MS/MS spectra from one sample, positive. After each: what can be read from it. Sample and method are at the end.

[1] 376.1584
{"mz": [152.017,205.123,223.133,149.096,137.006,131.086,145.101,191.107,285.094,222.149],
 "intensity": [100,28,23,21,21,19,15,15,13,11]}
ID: Tentative formulas, best first: C20H26NO4S+, score 0.86. The first would be C20H25NO4S as [M+H]+. If C20H26NO4S+: assigned ions: 285.094 C17H17O2S+, 223.133 C13H19O3+, 222.149 C13H20NO2+, 205.123 C13H17O2+, 191.107 C12H15O2+, 152.017 C7H6NOS+, 149.096 C10H13O+, 137.006 C7H5OS+, 131.086 C10H11+. It comes off at 8.4 min.

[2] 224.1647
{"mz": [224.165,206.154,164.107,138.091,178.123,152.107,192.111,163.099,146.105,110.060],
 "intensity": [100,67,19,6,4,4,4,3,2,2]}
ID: C13H22NO2+; most likely C13H21NO2 as [M+H]+. No structure assigned. It comes off at 8.1 min.
Fragment ions: 138.091 = C8H12NO+ (C5H10O lost); 152.107 = C9H14NO+ (C4H8O lost); 164.107 = C10H14NO+ (C3H8O lost); 178.123 = C11H16NO+ (C2H6O lost); 206.154 = C13H20NO+ (H2O lost); 224.165 = C13H22NO2+ (precursor)

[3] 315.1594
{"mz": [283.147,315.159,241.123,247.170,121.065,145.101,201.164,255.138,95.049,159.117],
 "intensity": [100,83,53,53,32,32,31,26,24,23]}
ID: The ion is C19H23O4+. It comes off at 10.2 min.
Fragment ions: 95.049 = C6H7O+; 121.065 = C8H9O+; 159.117 = C12H15+; 201.164 = C15H21+; 241.123 = C16H17O2+ (C3H6O2 lost); 255.138 = C17H19O2+ (C2H4O2 lost); 315.159 = C19H23O4+ (precursor)

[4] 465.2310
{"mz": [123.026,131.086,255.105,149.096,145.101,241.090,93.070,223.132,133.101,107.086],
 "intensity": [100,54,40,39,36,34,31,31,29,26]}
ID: Best ion formula, uncertain: C25H37O6S+. It comes off at 10.0 min.
Fragment ions: 93.070 = C7H9+; 107.086 = C8H11+; 123.026 = C7H7S+; 131.086 = C10H11+; 149.096 = C10H13O+; 223.132 = C13H19O3+; 241.090 = C12H17O3S+; 255.105 = C13H19O3S+

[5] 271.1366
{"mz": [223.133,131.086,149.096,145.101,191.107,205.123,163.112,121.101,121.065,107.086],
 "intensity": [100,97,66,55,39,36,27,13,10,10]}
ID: Best ion formula, uncertain: C14H23O3S+. It comes off at 9.7 min.
Fragment ions: 107.086 = C8H11+; 121.065 = C8H9O+; 121.101 = C9H13+; 131.086 = C10H11+; 149.096 = C10H13O+; 163.112 = C11H15O+; 191.107 = C12H15O2+ (C2H8OS lost); 205.123 = C13H17O2+ (CH6OS lost); 223.133 = C13H19O3+ (CH4S lost)

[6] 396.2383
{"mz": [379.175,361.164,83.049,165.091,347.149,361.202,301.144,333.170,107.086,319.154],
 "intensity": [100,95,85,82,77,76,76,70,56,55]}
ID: C21H34NO6+; most likely C21H30O6 as [M+NH4]+. No structure assigned. It comes off at 8.1 min.
Fragment ions: 83.049 = C5H7O+; 107.086 = C8H11+; 165.091 = C10H13O2+; 301.144 = C18H21O4+ (C3H13NO2 lost); 319.154 = C18H23O5+ (C3H11NO lost); 333.170 = C19H25O5+ (C2H9NO lost); 361.202 = C21H29O5+ (H2O + NH3 lost)

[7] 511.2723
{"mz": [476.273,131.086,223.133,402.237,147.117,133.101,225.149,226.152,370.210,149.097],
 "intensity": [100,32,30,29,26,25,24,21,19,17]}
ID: Low-mass fragments fit 149.097 C10H13O+, 147.117 C11H15+, 131.086 C10H11+. It comes off at 10.7 min.

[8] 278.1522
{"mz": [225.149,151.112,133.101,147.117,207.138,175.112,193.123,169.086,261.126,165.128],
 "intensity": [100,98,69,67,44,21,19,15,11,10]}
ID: Tentative formulas, best first: C12H25NO4P+, score 0.41. Neutral losses: NH3 to 261.126. Low-mass fragments fit 169.086 C9H13O3+, 151.112 C10H15O+, 147.117 C11H15+. It comes off at 9.5 min.

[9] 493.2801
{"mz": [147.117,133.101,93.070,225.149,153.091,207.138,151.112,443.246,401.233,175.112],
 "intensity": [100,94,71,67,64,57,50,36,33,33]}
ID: C27H41O8+; most likely C27H40O8 as [M+H]+. No structure assigned. It comes off at 10.3 min.
Fragment ions: 93.070 = C7H9+; 147.117 = C11H15+; 151.112 = C10H15O+; 153.091 = C9H13O2+; 175.112 = C12H15O+; 207.138 = C13H19O2+; 225.149 = C13H21O3+; 401.233 = C24H33O5+ (C3H8O3 lost)

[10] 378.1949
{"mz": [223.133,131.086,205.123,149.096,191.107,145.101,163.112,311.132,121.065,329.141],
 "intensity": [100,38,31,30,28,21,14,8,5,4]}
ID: C17H32NO6S+; most likely C17H28O6S as [M+NH4]+. No structure assigned. It comes off at 9.4 min.
Fragment ions: 121.065 = C8H9O+; 131.086 = C10H11+; 149.096 = C10H13O+; 163.112 = C11H15O+; 191.107 = C12H15O2+; 205.123 = C13H17O2+; 223.133 = C13H19O3+; 311.132 = C16H23O4S+ (CH9NO2 lost)

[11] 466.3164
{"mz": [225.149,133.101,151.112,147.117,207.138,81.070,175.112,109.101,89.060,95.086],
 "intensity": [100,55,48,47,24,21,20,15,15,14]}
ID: The ion is C26H44NO6+. A better scan would help confirm this. It comes off at 10.7 min.
Fragment ions: 81.070 = C6H9+; 95.086 = C7H11+; 109.101 = C8H13+; 147.117 = C11H15+; 151.112 = C10H15O+; 175.112 = C12H15O+; 207.138 = C13H19O2+; 225.149 = C13H21O3+

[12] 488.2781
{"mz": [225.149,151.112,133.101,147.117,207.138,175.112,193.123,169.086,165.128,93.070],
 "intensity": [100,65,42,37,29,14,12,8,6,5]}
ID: Tentative formulas, best first: C24H43NO7P+, score 0.16. Low-mass fragments fit 169.086 C9H13O3+, 165.128 C11H17O+, 151.112 C10H15O+, 147.117 C11H15+. It comes off at 10.4 min.

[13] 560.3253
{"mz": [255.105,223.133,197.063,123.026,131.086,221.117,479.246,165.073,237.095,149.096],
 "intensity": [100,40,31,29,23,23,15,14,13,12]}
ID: C28H50NO8S+; most likely C28H46O8S as [M+NH4]+. No structure assigned. It comes off at 10.5 min.
Fragment ions: 123.026 = C7H7S+; 131.086 = C10H11+; 149.096 = C10H13O+; 165.073 = C10H13S+; 197.063 = C10H13O2S+; 221.117 = C13H17O3+; 223.133 = C13H19O3+; 237.095 = C13H17O2S+; 255.105 = C13H19O3S+; 479.246 = C26H39O6S+ (C2H11NO2 lost)

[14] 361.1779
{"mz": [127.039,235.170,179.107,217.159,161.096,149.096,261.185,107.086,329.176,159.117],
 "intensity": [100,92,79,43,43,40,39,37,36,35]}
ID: Best ion formula, uncertain: C18H30ClO5+. This ion alone may not settle the call. It comes off at 8.4 min.
Fragment ions: 107.086 = C8H11+; 127.039 = C6H7O3+; 149.096 = C10H13O+; 159.117 = C12H15+; 161.096 = C11H13O+; 179.107 = C11H15O2+; 217.159 = C15H21O+; 235.170 = C15H23O2+; 261.185 = C17H25O2+ (CH5ClO3 lost)

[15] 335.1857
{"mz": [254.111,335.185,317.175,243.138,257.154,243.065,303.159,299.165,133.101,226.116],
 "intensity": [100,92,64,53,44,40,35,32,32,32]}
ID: Best ion formula, uncertain: C19H27O5+. It comes off at 8.0 min.
Fragment ions: 243.138 = C16H19O2+ (C3H8O3 lost); 257.154 = C17H21O2+ (C2H6O3 lost); 299.165 = C19H23O3+ (2 H2O lost); 303.159 = C18H23O4+ (CH4O lost); 317.175 = C19H25O4+ (H2O lost); 335.185 = C19H27O5+ (precursor)

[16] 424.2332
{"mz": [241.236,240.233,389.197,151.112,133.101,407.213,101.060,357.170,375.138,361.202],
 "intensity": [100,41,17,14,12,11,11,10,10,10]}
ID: The ion is C22H34NO7+. It comes off at 8.3 min.

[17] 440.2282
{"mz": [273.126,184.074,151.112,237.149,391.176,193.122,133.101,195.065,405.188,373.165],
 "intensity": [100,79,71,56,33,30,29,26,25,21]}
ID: Neutral losses: C8H13NO5 to 237.149. Low-mass fragments fit 151.112 C10H15O+. It comes off at 8.3 min.

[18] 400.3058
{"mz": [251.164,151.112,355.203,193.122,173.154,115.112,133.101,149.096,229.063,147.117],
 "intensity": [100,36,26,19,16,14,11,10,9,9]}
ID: Best ion formula, uncertain: C22H42NO5+. It comes off at 10.6 min.

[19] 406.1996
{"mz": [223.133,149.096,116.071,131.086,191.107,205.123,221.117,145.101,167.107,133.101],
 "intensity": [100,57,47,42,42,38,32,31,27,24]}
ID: Low-mass fragments fit 167.107 C10H15O2+, 149.096 C10H13O+, 131.086 C10H11+, 116.071 C5H10NO2+. It comes off at 9.4 min.

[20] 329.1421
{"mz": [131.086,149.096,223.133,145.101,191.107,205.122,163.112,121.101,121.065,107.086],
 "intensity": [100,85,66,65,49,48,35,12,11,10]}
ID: Tentative formulas, best first: C16H25O5S+, score 0.90. If C16H25O5S+: assigned ions: 223.133 C13H19O3+, 205.122 C13H17O2+, 191.107 C12H15O2+, 163.112 C11H15O+, 149.096 C10H13O+, 131.086 C10H11+, 121.101 C9H13+, 121.065 C8H9O+, 107.086 C8H11+. It comes off at 9.4 min.

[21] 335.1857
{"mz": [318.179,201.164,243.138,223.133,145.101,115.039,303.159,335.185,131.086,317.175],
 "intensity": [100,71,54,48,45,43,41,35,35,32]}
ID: The ion is C19H27O5+. It comes off at 9.4 min.
Fragment ions: 115.039 = C5H7O3+; 131.086 = C10H11+; 201.164 = C15H21+; 223.133 = C13H19O3+; 243.138 = C16H19O2+ (C3H8O3 lost); 303.159 = C18H23O4+ (CH4O lost); 317.175 = C19H25O4+ (H2O lost); 335.185 = C19H27O5+ (precursor)

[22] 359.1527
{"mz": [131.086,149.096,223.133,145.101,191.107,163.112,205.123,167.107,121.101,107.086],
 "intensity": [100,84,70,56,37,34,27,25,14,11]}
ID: C17H27O6S+; most likely C17H26O6S as [M+H]+. No structure assigned. It comes off at 8.6 min.
Fragment ions: 107.086 = C8H11+; 121.101 = C9H13+; 131.086 = C10H11+; 149.096 = C10H13O+; 163.112 = C11H15O+; 167.107 = C10H15O2+; 191.107 = C12H15O2+; 205.123 = C13H17O2+; 223.133 = C13H19O3+

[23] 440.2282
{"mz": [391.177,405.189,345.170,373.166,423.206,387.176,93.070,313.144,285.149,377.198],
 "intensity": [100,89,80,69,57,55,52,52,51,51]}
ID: The ion is C22H34NO8+. It comes off at 8.2 min.
Fragment ions: 93.070 = C7H9+; 313.144 = C19H21O4+; 345.170 = C20H25O5+ (C2H9NO3 lost); 373.166 = C21H25O6+ (CH9NO2 lost)

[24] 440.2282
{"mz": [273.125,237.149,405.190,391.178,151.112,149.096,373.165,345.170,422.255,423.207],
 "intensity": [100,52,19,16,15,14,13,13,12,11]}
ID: C22H34NO8+; most likely C22H30O8 as [M+NH4]+. No structure assigned. It comes off at 8.0 min.

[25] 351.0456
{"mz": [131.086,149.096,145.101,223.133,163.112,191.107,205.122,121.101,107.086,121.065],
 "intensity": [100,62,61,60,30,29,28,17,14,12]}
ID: Tentative formulas, best first: C17H16ClO4S+, score 0.21. Low-mass fragments fit 149.096 C10H13O+, 131.086 C10H11+, 121.101 C9H13+, 121.065 C8H9O+, 107.086 C8H11+. It comes off at 10.2 min.

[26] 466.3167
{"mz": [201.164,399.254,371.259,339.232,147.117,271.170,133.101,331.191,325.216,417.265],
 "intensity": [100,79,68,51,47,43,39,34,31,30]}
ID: C26H44NO6+; most likely C26H40O6 as [M+NH4]+. No structure assigned. It comes off at 10.4 min.
Fragment ions: 147.117 = C11H15+; 201.164 = C15H21+; 339.232 = C23H31O2+; 371.259 = C24H35O3+ (C2H9NO3 lost); 399.254 = C25H35O4+ (CH9NO2 lost)

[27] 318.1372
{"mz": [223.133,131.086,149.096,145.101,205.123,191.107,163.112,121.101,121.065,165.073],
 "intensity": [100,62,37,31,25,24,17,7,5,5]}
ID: Best ion formula, uncertain: C14H24NO5S+. It comes off at 8.1 min.
Fragment ions: 121.065 = C8H9O+; 121.101 = C9H13+; 131.086 = C10H11+; 149.096 = C10H13O+; 163.112 = C11H15O+; 165.073 = C10H13S+; 191.107 = C12H15O2+; 205.123 = C13H17O2+; 223.133 = C13H19O3+ (CH5NO2S lost)

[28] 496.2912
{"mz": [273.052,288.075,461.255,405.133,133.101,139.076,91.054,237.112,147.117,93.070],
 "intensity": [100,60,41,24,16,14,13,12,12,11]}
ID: Best ion formula, uncertain: C26H42NO8+. It comes off at 9.6 min.

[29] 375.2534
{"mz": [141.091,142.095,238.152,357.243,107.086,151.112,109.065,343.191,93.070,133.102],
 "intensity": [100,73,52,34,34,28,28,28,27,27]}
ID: C23H35O4+; most likely C23H34O4 as [M+H]+. No structure assigned. It comes off at 10.2 min.
Fragment ions: 93.070 = C7H9+; 107.086 = C8H11+; 109.065 = C7H9O+; 141.091 = C8H13O2+; 151.112 = C10H15O+; 357.243 = C23H33O3+ (H2O lost)

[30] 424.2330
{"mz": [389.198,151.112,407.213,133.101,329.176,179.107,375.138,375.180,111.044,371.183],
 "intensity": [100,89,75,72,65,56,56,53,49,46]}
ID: C22H34NO7+; most likely C22H30O7 as [M+NH4]+. No structure assigned. It comes off at 8.4 min.
Fragment ions: 111.044 = C6H7O2+; 151.112 = C10H15O+; 179.107 = C11H15O2+; 329.176 = C20H25O4+ (C2H9NO3 lost); 375.180 = C21H27O6+ (CH7NO lost)

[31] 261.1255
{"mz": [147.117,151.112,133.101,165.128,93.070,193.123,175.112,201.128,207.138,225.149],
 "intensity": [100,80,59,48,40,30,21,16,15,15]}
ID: Best ion formula, uncertain: C13H22ClO3+. It comes off at 9.5 min.
Fragment ions: 93.070 = C7H9+; 147.117 = C11H15+; 151.112 = C10H15O+; 165.128 = C11H17O+ (C2H5ClO2 lost); 175.112 = C12H15O+ (CH7ClO2 lost); 193.123 = C12H17O2+ (CH5ClO lost); 207.138 = C13H19O2+ (H3ClO lost); 225.149 = C13H21O3+ (HCl lost)

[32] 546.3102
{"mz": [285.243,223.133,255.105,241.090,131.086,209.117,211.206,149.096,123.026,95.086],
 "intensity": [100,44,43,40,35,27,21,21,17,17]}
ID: C27H48NO8S+; most likely C27H44O8S as [M+NH4]+. No structure assigned. A better scan would help confirm this. It comes off at 9.9 min.
Fragment ions: 95.086 = C7H11+; 123.026 = C7H7S+; 131.086 = C10H11+; 149.096 = C10H13O+; 209.117 = C12H17O3+; 211.206 = C14H27O+; 223.133 = C13H19O3+; 241.090 = C12H17O3S+; 255.105 = C13H19O3S+; 285.243 = C17H33O3+

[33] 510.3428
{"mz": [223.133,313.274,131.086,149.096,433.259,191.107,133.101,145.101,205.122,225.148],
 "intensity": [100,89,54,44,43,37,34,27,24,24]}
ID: C28H48NO7+; most likely C28H44O7 as [M+NH4]+. No structure assigned. It comes off at 10.5 min.
Fragment ions: 131.086 = C10H11+; 149.096 = C10H13O+; 191.107 = C12H15O2+; 205.122 = C13H17O2+; 223.133 = C13H19O3+; 225.148 = C13H21O3+; 313.274 = C19H37O3+; 433.259 = C25H37O6+ (C3H11NO lost)

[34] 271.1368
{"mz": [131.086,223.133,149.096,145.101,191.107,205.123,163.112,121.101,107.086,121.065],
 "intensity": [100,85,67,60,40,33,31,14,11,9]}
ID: Best ion formula, uncertain: C14H23O3S+. It comes off at 9.3 min.
Fragment ions: 107.086 = C8H11+; 121.065 = C8H9O+; 121.101 = C9H13+; 131.086 = C10H11+; 149.096 = C10H13O+; 163.112 = C11H15O+; 191.107 = C12H15O2+ (C2H8OS lost); 205.123 = C13H17O2+ (CH6OS lost); 223.133 = C13H19O3+ (CH4S lost)

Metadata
Source given for the study: Ocean Environmental Samples
Instrument: Q Exactive
Method: Q Exactive
Setting: ocean, CCE P2107 cruise
Data set: 220420 CCEP2107JA EnvMetabOrbi
Tags: Ocean
